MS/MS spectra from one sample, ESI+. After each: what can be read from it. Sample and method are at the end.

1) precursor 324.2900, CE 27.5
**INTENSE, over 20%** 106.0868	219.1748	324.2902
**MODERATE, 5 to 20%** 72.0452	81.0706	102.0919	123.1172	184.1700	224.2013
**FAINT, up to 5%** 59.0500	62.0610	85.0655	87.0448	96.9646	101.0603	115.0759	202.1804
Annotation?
Ion formula probably C20H38NO2+. The spectrum may be mixed. Observed at 0.9 min.

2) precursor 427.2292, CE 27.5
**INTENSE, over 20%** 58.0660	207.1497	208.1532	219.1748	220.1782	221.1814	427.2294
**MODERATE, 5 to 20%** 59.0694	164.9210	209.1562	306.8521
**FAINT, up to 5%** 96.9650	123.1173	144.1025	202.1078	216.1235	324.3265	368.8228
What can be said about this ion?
By mass alone: 144.1025 C7H14NO2+, 123.1173 C9H15+. The spectrum may be mixed. Observed at 1.4 min.

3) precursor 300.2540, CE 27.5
**INTENSE, over 20%** 81.0706 [C6H9+]	102.0919	123.1173 [C9H15+ (C8H19NO3 lost)]	143.0944	159.0655	193.1389	202.1078	216.1235	218.1755 [C11H24NO3+ (C6H10 lost)]	250.1548	300.2538 [C17H34NO3+ (precursor)]
**MODERATE, 5 to 20%** 57.0708 [C4H9+]	58.0660	62.0609	85.0654 [C5H9O+]	89.0603	164.9209	200.1649 [C11H22NO2+ (C6H12O lost)]
Annotation?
Ion formula probably C17H34NO3+. The call may need more than this one scan. Estimated probability 0.76. The spectrum may be mixed. Observed at 0.9 min.

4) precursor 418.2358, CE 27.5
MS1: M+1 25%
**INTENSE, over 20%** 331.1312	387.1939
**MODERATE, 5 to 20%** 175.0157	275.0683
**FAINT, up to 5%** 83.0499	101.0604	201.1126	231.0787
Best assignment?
Losses from the precursor: CH5N to 387.1939. Ranked ion formulas (unconfirmed): C20H37NO6P+ (86% of fragment height). Top candidate: [M+H]+ of C20H36NO6P. Assuming C20H37NO6P+: assigned ions: 387.1939 C19H32O6P+, 331.1312 C15H24O6P+, 275.0683 C11H16O6P+, 175.0157 C6H8O4P+, 83.0499 C5H7O+. Observed at 1.3 min.

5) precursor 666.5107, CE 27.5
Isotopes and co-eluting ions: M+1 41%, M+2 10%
**INTENSE, over 20%** 184.1700 [C11H22NO+]	666.5105 [C42H68NO5+ (precursor)]
**MODERATE, 5 to 20%** 84.0815 [C5H10N+]	102.0919 [C5H12NO+]	510.3590 [C32H48NO4+ (C10H20O lost)]	566.4211 [C36H56NO4+ (C6H12O lost)]	610.4489 [C38H60NO5+ (C4H8 lost)]
**FAINT, up to 5%** 96.9653	123.1172	128.1073 [C7H14NO+]	184.0737	358.2027	414.2646 [C25H36NO4+]
Best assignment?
Ion formula probably C42H68NO5+. Estimated probability 0.59. Observed at 2.3 min.

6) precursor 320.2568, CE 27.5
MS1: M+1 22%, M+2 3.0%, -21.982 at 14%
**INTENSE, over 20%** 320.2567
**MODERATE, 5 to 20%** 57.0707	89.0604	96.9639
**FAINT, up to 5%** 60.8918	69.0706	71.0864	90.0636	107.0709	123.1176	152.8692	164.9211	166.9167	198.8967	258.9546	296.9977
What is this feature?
By mass alone: 123.1176 C9H15+, 107.0709 C4H11O3+, 89.0604 C4H9O2+, 71.0864 C5H11+, 69.0706 C5H9+. Often a marker: 89.0604 (polyethylene glycol unit); isomers are possible. Observed at 1.9 min.

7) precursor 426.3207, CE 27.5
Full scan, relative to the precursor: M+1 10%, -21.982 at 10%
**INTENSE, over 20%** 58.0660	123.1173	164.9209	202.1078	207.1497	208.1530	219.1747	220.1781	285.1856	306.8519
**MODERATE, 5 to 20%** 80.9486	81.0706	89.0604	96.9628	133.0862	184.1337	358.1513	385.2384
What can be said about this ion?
Ion formula C27H41N2O2+; adduct and structure open. What was isolated is the M+1 isotope of that ion. Estimated probability 0.97. Observed at 1.6 min.

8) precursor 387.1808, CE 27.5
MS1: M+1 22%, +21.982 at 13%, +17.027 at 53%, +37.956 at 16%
**INTENSE, over 20%** 105.0704 [C8H9+]
**FAINT, up to 5%** 121.0653
What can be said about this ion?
Tentatively Cc1ccc(C2OC3COC(c4ccc(C)cc4)OC3C(C(O)CO)O2)cc1 (C22H26O6, [M+H]+). Estimated probability 0.66. Observed at 1.0 min.
Ranked candidates for C22H26O6 [M+H]+: Cc1ccc(C2OC3COC(c4ccc(C)cc4)OC3C(C(O)CO)O2)cc1: 0.66 | Cc1ccccc1C1OC2COC(c3ccccc3C)OC2C(C(O)CO)O1: 0.03 | none of these: 0.31

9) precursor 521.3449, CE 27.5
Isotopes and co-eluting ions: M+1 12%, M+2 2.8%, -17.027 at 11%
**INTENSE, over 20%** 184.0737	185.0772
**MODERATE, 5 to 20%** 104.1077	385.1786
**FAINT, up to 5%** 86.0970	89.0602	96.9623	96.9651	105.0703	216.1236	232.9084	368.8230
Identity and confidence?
Likely the lipid LPC 18:2 (C26H50NO7P, [M+H]+). What was isolated is the M+1 isotope of that ion. Estimated probability 0.82. Observed at 2.4 min.

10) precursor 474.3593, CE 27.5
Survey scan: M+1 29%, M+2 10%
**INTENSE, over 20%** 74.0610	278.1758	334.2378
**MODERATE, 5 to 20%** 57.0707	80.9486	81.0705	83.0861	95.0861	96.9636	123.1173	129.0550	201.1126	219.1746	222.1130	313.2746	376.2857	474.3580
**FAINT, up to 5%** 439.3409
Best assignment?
By mass alone: 129.0550 C6H9O3+, 123.1173 C9H15+, 95.0861 C7H11+, 83.0861 C6H11+, 81.0705 C6H9+, 74.0610 C3H8NO+. Observed at 2.6 min.

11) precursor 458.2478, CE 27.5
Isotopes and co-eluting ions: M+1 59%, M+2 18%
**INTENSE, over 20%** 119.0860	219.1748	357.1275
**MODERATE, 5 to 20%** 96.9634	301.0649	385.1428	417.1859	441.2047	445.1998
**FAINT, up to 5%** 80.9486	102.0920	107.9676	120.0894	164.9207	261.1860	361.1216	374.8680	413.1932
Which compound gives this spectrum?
Ranked ion formulas (unconfirmed): C25H36N3O3S+ (58% of fragment height). Top candidate: [M+H]+ of C25H35N3O3S. Assuming C25H36N3O3S+: assigned ions: 357.1275 C19H21N2O3S+, 301.0649 C15H13N2O3S+, 219.1748 C15H23O+, 119.0860 C9H11+. Observed at 1.3 min.

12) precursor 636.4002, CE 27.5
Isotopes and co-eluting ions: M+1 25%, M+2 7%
**INTENSE, over 20%** 57.0707 [C4H9+]	71.0862 [C5H11+]	73.0655 [C4H9O+]	89.0603 [C4H9O2+]	96.9635	133.0863 [C6H13O3+]	159.0766	183.1019 [C10H15O3+]
**MODERATE, 5 to 20%** 85.1019 [C6H13+]	113.0783	117.0913 [C6H13O2+]	145.0039	169.1954 [C12H25+]	177.1128 [C8H17O4+]	196.2439	371.2290 [C16H35O9+]	440.4285	600.8826
Which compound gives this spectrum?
Ion C28H62NO12S+, likely [M+NH4]+ of C28H58O12S; structure open. Estimated probability 0.78. Observed at 1.9 min.
Ranked candidates for C28H58O12S [M+NH4]+: CCCCCCCCCCCCOCCOCCOCCOCCOCCOCCOCCOCCOS(=O)(=O)O: 0.50 | none of these: 0.50

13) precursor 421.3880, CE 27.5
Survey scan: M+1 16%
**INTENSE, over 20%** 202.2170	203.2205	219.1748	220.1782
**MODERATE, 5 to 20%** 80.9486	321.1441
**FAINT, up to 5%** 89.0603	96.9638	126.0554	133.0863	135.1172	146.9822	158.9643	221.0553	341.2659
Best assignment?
Ion formula C27H50NO2+; adduct and structure open. What was isolated is the M+1 isotope of that ion. Observed at 1.9 min.

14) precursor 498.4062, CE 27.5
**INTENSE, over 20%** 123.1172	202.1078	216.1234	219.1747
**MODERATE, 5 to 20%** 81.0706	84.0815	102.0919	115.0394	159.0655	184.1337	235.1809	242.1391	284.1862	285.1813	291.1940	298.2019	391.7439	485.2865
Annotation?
By mass alone: 123.1172 C9H15+, 115.0394 C5H7O3+, 102.0919 C5H12NO+, 84.0815 C5H10N+, 81.0706 C6H9+. The spectrum may be mixed. Observed at 0.9 min.

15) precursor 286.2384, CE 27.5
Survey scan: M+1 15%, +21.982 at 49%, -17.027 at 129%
**INTENSE, over 20%** 95.0861 [C7H11+ (C9H21NO3 lost)]	123.1173 [C9H15+ (C7H17NO3 lost)]	201.0549	223.2064 [C15H27O+ (CH5NO2 lost)]	226.1807 [C13H24NO2+ (C3H8O lost)]	233.1903 [C16H25O+ (2 H2O + NH3 lost)]	251.2010 [C16H27O2+ (H2O + NH3 lost)]	269.2121 [C16H29O3+ (NH3 lost)]
**MODERATE, 5 to 20%** 57.0707 [C4H9+]	58.0659 [C3H8N+]	71.0863 [C5H11+]	81.0705 [C6H9+]	96.9648	127.1125 [C8H15O+ (C8H17NO2 lost)]	135.0443	135.0809 [C9H11O+ (C7H21NO2 lost)]	141.1277 [C9H17O+ (C7H15NO2 lost)]	268.2640
Which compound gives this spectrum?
Ion formula probably C16H32NO3+. Estimated probability 0.87. Observed at 1.5 min.

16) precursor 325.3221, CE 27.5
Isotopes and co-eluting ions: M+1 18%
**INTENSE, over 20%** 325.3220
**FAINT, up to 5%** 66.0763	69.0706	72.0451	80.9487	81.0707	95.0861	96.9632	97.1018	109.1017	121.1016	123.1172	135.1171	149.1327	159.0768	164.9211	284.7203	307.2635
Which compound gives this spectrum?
By mass alone: 123.1172 C9H15+, 121.1016 C9H13+, 109.1017 C8H13+, 97.1018 C7H13+, 95.0861 C7H11+, 81.0707 C6H9+, 72.0451 C3H6NO+, 69.0706 C5H9+. Observed at 2.2 min.

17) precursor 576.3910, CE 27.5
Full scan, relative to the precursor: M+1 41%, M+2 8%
**INTENSE, over 20%** 123.1172 [C9H15+]	362.2697 [C22H36NO3+]	576.3904 [C33H54NO7+ (precursor)]
**MODERATE, 5 to 20%** 65.8926	102.0920 [C5H12NO+]	219.1748 [C15H23O+]	266.1754 [C15H24NO3+]
**FAINT, up to 5%** 81.0707 [C6H9+]	84.0815	96.9633	115.0394	133.0499	306.2066	388.2856 [C24H38NO3+ (C9H16O4 lost)]
Identity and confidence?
Ion formula probably C33H54NO7+. Likely class: Benzene and substituted derivatives. Estimated probability 0.62. Observed at 1.7 min.

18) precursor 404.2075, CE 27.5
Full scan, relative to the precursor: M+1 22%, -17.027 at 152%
**INTENSE, over 20%** 105.0704 [C8H9+]	121.0652 [C8H9O+]	164.9209	404.2020
**MODERATE, 5 to 20%** 69.0343 [C4H5O+]	80.9487	95.0861 [C7H11+]	96.9626	96.9658	111.0446 [C6H7O2+]	123.1172 [C9H15+]	129.0550 [C6H9O3+]	143.0814	147.0654 [C6H11O4+]	219.1751 [C15H23O+ (C7H7NO5 lost)]	304.2278 [C19H30NO2+ (C3O4 lost)]	348.2542	386.2123
Annotation?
Ion C22H30NO6+, likely [M+NH4]+ of C22H26O6; structure open. Estimated probability 0.89. Observed at 1.1 min.
Ranked candidates for C22H26O6 [M+NH4]+: Cc1ccc(C2OC3COC(c4ccc(C)cc4)OC3C(C(O)CO)O2)cc1: 0.47 | Cc1ccc(C2OCC(C(O)C(O)C3COC(c4ccc(C)cc4)O3)O2)cc1: 0.09 | Cc1ccccc1C1OC2COC(c3ccccc3C)OC2C(C(O)CO)O1: 0.04 | Cc1ccc(C2OCC(C3OC(c4ccc(C)cc4)OC3C(O)CO)O2)cc1: 0.03 | none of these: 0.37

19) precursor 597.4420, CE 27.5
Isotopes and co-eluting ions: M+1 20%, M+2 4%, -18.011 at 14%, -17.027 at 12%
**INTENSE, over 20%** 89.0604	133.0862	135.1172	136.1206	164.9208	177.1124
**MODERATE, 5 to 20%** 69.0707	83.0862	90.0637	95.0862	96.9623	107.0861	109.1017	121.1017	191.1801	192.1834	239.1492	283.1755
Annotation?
By mass alone: 135.1172 C10H15+, 133.0862 C6H13O3+, 121.1017 C9H13+, 109.1017 C8H13+, 107.0861 C8H11+, 95.0862 C7H11+, 89.0604 C4H9O2+, 83.0862 C6H11+, 69.0707 C5H9+. Often a marker: 133.0862 (polyethylene glycol unit), 89.0604 (polyethylene glycol unit); isomers are possible. Observed at 2.1 min.

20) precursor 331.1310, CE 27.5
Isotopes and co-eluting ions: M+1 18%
**INTENSE, over 20%** 71.0499 [C4H7O+]	83.0499 [C5H7O+]	175.0159 [C8H8KO2+ (C9H16O2 lost)]	235.0735 [C11H16KO3+ (C6H8O lost)]	275.0684 [C13H16KO4+ (C4H8 lost)]	331.1310 [C17H24KO4+ (precursor)]
**MODERATE, 5 to 20%** 57.0708 [C4H9+]	101.0603 [C5H9O2+]	227.0471 [C12H12KO2+ (C5H12O2 lost)]	231.0785 [C12H16KO2+ (C5H8O2 lost)]	291.1361
Annotation?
Ion formula probably C17H24KO4+. Another ion of the same compound would help confirm this. Estimated probability 0.90. Observed at 1.3 min.

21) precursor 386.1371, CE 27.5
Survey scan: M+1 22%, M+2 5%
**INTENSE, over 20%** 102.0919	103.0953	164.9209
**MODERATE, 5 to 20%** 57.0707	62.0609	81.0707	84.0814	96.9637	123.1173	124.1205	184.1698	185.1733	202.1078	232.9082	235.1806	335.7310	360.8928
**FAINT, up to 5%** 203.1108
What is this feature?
By mass alone: 123.1173 C9H15+, 102.0919 C5H12NO+, 84.0814 C5H10N+, 81.0707 C6H9+, 62.0609 C2H8NO+. Ranked ion formulas (unconfirmed): C17H25NO7P+ (52% of fragment height). Observed at 1.0 min.

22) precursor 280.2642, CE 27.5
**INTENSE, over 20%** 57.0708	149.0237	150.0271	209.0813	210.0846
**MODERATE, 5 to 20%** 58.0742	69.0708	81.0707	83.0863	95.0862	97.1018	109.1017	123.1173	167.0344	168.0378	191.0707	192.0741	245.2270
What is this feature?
Ion formula probably C18H34NO+. Possibly formed in the source. Some main peaks are unassigned, so the spectrum may be mixed. The spectrum may be mixed. Observed at 1.9 min.

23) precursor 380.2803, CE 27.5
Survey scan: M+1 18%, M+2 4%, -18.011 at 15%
**INTENSE, over 20%** 58.0660 [C3H8N+]	123.1173 [C9H15+]	140.1437 [C9H18N+]	164.9209	380.2796 [C22H38NO4+ (precursor)]
**MODERATE, 5 to 20%** 81.0705 [C6H9+]	84.0814 [C5H10N+]	89.0603	90.9772	96.9633	102.0919 [C5H12NO+]	107.9674	118.0865 [C5H12NO2+]	133.0862	138.0317	195.1234
**FAINT, up to 5%** 158.0815 [C7H12NO3+]	286.9483
Which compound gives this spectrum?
Ion formula probably C22H38NO4+. Estimated probability 0.77. Observed at 1.0 min.

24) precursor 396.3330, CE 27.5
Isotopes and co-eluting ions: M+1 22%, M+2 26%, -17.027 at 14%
**INTENSE, over 20%** 65.8890	65.8910	85.1019 [C6H13+]	89.0604 [C4H9O2+]	133.0862 [C6H13O3+]	239.1486	378.3562
**MODERATE, 5 to 20%** 57.0708 [C4H9+]	71.0863 [C5H11+]	90.9774	96.9628	107.0707 [C4H11O3+]	149.1176 [C7H17O3+]	151.0970 [C6H15O4+]	164.9209	177.1126 [C8H17O4+]	195.1236 [C8H19O5+]	198.2054
Which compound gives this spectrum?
Ion formula probably C20H46NO6+. Estimated probability 0.58. Observed at 2.0 min.
Ranked candidates for C20H42O6 [M+NH4]+: 2-[2-[2-[2-(2-decoxyethoxy)ethoxy]ethoxy]ethoxy]ethanol, CCCCCCCCCCOCCOCCOCCOCCOCCO: 0.35 | CCCCCCCC(C)COCCOCCOCCOCCOCCO: 0.04 | none of these: 0.61

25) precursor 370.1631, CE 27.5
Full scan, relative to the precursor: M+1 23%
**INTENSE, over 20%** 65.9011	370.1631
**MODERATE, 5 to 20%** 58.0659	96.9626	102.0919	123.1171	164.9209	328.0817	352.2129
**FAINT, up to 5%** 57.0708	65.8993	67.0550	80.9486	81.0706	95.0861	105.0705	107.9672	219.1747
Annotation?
Ion formula probably C14H29NO8P+. The call may need more than this one scan. Observed at 1.0 min.

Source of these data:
Source: Homo sapiens
Instrument: Thermo Q Exactive Orbitrap
Material: adipose tissue
Clinical group: healthy
Extract: acetonitrile phase (polar lipids)
Run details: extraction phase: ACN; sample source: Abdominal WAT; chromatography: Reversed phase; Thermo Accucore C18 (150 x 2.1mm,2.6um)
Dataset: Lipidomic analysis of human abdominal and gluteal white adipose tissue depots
